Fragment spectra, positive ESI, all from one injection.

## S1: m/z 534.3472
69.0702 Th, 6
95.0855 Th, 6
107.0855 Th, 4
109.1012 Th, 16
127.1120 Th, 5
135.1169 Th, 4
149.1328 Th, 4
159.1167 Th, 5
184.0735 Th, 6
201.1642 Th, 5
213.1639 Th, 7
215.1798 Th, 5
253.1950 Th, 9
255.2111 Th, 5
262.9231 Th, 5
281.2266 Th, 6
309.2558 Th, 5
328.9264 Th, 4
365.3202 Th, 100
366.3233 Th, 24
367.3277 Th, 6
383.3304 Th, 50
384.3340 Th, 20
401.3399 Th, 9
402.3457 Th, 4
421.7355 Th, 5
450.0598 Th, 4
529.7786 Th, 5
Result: By mass alone: 127.1120 C8H15O+, 109.1012 C8H13+, 95.0855 C7H11+, 69.0702 C5H9+. RT = 269 s

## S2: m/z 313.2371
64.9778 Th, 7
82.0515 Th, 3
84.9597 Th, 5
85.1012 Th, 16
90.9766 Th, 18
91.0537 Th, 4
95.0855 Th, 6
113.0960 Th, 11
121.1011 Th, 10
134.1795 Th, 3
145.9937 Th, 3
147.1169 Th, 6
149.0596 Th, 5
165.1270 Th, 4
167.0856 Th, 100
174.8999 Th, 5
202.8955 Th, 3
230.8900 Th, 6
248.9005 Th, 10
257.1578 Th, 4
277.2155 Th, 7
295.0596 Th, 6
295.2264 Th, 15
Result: Tentative composition C18H33O4+. RT = 267 s

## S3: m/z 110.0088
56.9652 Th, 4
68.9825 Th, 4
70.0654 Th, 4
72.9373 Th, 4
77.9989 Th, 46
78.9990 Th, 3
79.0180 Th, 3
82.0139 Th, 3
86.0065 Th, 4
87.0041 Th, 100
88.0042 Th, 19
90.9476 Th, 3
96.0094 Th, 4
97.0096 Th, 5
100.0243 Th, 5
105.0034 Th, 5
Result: Probably not a sample metabolite as such: magnesium adduct ion, MgC3H4NO2+. Confidence 0.94. RT = 266 s

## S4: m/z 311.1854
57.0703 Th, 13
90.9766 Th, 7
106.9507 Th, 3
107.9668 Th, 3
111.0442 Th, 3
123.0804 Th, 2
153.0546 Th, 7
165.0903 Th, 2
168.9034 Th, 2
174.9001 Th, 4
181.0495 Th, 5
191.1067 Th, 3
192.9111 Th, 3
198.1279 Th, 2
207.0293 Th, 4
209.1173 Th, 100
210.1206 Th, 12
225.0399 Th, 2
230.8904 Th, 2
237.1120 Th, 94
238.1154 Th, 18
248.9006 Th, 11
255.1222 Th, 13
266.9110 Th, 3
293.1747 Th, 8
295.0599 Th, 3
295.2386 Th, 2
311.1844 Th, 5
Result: Likely formula C17H26O5 ([M+H]+, ion C17H27O5+). Confidence 0.80. RT = 272 s.
Peak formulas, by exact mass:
- 311.1844 C17H27O5+ precursor
- 293.1747 C17H25O4+
- 255.1222 C13H19O5+
- 237.1120 C13H17O4+
- 209.1173 C12H17O3+
- 181.0495 C9H9O4+
- 153.0546 C8H9O3+
- 57.0703 C4H9+

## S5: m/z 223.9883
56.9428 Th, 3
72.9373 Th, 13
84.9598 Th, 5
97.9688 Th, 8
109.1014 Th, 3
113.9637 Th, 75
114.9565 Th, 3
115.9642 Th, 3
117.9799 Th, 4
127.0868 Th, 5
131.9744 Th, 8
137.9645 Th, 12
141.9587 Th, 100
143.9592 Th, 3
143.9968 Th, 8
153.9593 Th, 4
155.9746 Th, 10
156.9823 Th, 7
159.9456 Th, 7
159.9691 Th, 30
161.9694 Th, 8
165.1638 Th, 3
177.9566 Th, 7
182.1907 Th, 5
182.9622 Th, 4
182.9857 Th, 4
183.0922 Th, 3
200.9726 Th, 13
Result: Reads as inorganic or metal-containing ion. Confidence 0.80. RT = 263 s

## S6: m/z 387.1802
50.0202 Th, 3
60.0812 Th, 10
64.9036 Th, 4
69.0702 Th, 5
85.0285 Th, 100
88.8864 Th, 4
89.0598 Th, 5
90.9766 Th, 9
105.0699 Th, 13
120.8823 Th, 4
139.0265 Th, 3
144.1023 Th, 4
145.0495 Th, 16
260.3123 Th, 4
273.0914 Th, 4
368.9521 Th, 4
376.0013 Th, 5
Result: Tentative composition C22H27O6+. Confidence 0.73. RT = 267 s.
Peak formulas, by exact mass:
- 273.0914 C19H13O2+
- 145.0495 C6H9O4+
- 105.0699 C8H9+
- 85.0285 C4H5O2+
- 69.0702 C5H9+
Candidates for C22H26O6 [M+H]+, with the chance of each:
- Cc1ccc(C2OC3COC(c4ccc(C)cc4)OC3C(C(O)CO)O2)cc1 (46%)
- Cc1ccccc1C1OC2COC(c3ccccc3C)OC2C(C(O)CO)O1 (3%)
- Cc1ccc(C2OCC(C(O)C(O)C3COC(c4ccc(C)cc4)O3)O2)cc1 (3%)
- other (48%)

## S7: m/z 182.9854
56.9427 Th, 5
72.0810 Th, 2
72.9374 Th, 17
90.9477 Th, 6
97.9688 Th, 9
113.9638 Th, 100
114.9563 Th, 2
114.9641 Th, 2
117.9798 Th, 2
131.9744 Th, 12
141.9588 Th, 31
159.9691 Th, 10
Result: Reads as inorganic or metal-containing ion. Confidence 0.80. RT = 278 s

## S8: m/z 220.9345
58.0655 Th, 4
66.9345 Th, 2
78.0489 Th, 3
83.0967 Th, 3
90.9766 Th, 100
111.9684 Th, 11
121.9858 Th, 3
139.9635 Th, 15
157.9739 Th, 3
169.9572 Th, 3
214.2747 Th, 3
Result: Reads as inorganic or metal-containing ion. Confidence 0.80. RT = 272 s

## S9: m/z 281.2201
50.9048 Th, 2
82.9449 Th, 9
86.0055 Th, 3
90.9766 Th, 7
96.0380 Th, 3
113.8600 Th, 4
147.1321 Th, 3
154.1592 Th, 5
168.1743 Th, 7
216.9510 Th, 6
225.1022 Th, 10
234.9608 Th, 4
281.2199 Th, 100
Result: The ion is C14H30N2NaO2+. This ion alone may not settle the call. RT = 263 s

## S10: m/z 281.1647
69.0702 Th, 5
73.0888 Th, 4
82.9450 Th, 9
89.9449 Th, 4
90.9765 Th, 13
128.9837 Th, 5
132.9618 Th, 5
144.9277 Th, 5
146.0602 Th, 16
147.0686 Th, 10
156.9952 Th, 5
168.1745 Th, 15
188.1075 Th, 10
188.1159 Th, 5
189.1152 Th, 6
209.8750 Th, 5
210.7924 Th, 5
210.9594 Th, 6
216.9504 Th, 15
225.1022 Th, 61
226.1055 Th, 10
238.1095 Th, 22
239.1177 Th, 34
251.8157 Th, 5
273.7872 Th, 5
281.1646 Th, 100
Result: Tentative composition C18H21N2O+. Confidence 0.73. RT = 268 s.
Peak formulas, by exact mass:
- 281.1646 C18H21N2O+ precursor
- 239.1177 C15H15N2O+
- 238.1095 C15H14N2O+•
- 225.1022 C14H13N2O+
- 189.1152 C12H15NO+•
- 188.1075 C12H14NO+
- 147.0686 C9H9NO+•
- 146.0602 C9H8NO+
- 69.0702 C5H9+

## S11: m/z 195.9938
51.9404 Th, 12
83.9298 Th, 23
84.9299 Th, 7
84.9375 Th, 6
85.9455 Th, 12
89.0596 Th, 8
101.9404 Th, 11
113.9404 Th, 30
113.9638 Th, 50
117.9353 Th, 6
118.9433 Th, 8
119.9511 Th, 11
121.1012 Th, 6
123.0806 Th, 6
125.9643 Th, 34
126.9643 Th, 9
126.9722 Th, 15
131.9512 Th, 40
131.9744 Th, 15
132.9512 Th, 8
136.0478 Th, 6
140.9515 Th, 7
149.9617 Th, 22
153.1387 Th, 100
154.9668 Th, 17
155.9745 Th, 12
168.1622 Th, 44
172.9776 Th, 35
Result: Reads as inorganic or metal-containing ion. Confidence 0.80. RT = 272 s

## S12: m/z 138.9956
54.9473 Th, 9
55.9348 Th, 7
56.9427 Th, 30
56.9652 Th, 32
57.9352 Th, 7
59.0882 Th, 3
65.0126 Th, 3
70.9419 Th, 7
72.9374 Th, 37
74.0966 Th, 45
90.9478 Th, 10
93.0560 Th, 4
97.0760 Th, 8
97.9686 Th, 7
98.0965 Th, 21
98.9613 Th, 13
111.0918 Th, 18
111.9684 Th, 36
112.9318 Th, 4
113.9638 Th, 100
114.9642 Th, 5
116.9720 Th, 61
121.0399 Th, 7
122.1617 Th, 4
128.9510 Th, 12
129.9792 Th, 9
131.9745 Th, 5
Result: Reads as inorganic or metal-containing ion. Confidence 0.80. RT = 275 s

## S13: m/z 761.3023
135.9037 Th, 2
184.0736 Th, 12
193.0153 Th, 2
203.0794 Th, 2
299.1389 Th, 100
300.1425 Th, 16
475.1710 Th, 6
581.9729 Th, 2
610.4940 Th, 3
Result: Tentatively C=CC1=C(C)C(=Cc2[nH]c(Cc3[nH]c(C=C4NC(=O)C(C)=C4C=C)c(C)c3CCC(=O)O)c(CCC(=O)OC3C(O)OC(C(=O)O)C(O)C3O)c2C)NC1=O or a related isomer (C39H44N4O12, [M+H]+). Likely class: Tetrapyrroles and derivatives. Confidence 0.51. RT = 280 s.
Peak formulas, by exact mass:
- 475.1710 C23H27N2O9+
- 299.1389 C17H19N2O3+
Candidates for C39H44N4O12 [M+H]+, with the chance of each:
- Bilirubin glucuronide, C=CC1=C(C)C(=Cc2[nH]c(Cc3[nH]c(C=C4NC(=O)C(C)=C4C=C)c(C)c3CCC(=O)O)c(CCC(=O)OC3OC(C(=O)O)C(O)C(O)C3O)c2C)NC1=O (16%)
- mono(glucosyluronic acid)bilirubin, C=CC1=C(C)C(=Cc2[nH]c(Cc3[nH]c(C=C4NC(=O)C(C)=C4C=C)c(C)c3CCC(=O)OC3OC(C(=O)O)C(O)C(O)C3O)c(CCC(=O)O)c2C)NC1=O (15%)
- C=CC1=C(C)C(=Cc2[nH]c(Cc3[nH]c(C=C4NC(=O)C(C)=C4C=C)c(C)c3CCC(=O)O)c(CCC(=O)OC3C(O)OC(C(=O)O)C(O)C3O)c2C)NC1=O (5%)
- other (64%)

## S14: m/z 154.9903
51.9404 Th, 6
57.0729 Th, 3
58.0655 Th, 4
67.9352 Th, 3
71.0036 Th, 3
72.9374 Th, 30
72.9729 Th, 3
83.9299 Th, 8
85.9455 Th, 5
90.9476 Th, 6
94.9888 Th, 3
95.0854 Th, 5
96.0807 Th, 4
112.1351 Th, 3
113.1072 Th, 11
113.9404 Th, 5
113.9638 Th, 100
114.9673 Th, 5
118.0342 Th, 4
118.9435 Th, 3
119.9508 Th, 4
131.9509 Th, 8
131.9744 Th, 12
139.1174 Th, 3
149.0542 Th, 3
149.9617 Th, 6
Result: Reads as inorganic or metal-containing ion. Confidence 0.80. RT = 260 s

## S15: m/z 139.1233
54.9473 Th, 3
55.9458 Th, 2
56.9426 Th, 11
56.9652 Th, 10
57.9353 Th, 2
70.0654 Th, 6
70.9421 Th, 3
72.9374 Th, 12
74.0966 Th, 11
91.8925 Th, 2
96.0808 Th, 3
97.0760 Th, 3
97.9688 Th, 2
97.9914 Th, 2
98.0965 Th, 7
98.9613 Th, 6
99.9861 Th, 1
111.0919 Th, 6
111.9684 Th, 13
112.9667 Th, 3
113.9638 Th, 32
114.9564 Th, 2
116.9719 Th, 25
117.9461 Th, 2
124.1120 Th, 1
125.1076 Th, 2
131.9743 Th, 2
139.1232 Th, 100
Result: Tentative composition C8H15N2+. The call may need more than this one scan. RT = 268 s

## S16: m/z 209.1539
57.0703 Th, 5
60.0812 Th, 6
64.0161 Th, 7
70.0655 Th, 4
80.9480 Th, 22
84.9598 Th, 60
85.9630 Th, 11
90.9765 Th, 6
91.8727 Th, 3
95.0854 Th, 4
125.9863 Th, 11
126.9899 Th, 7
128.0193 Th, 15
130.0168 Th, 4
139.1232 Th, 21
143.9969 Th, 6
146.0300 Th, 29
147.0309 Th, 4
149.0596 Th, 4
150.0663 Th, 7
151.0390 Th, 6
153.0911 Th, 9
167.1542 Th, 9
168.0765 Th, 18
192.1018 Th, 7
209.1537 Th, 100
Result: Tentative composition C13H21O2+. The call may need more than this one scan. Some main peaks are unassigned, so the spectrum may be mixed. RT = 259 s

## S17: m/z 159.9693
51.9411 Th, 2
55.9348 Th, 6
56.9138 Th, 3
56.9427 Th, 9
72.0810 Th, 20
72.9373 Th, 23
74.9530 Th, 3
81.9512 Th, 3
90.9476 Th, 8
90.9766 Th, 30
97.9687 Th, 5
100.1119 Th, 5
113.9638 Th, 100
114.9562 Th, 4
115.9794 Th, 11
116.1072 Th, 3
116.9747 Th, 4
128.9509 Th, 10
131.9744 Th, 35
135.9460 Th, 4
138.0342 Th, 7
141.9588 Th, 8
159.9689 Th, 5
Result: Reads as inorganic or metal-containing ion. Confidence 0.80. RT = 262 s

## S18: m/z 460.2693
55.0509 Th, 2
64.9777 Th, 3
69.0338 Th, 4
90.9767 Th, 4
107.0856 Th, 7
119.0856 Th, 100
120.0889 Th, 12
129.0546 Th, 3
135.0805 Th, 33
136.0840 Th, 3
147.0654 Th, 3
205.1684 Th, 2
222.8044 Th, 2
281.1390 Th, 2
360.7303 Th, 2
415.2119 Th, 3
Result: Tentative composition C27H34N5O2+. This scan alone may not settle the call. Confidence 0.67. RT = 277 s.
Peak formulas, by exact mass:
- 135.0805 C9H11O+
- 119.0856 C9H11+
- 107.0856 C8H11+

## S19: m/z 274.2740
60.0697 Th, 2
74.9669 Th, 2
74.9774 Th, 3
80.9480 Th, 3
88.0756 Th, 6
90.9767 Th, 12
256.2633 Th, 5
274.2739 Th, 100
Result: The ion is C16H36NO2+. This scan alone may not settle the call. RT = 264 s

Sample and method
Organism: Mus sp.
Acquired on: Q Exactive
Material: small intestine lumen contents
Dataset: Mice GI lumen contents
Keywords: Metabolomics, Mice, Mice GI contents
Repository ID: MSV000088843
